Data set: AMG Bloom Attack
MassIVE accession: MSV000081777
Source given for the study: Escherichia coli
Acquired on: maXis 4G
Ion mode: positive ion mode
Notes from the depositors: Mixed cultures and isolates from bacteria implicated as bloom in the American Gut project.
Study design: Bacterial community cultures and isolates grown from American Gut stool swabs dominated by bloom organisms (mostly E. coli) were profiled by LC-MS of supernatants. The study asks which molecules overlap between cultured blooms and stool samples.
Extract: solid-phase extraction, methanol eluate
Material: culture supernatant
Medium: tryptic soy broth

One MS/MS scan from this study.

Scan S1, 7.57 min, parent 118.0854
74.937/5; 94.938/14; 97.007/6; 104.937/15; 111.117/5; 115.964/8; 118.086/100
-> Best ion formula, uncertain: C5H12NO2+. This scan alone may not settle the call.
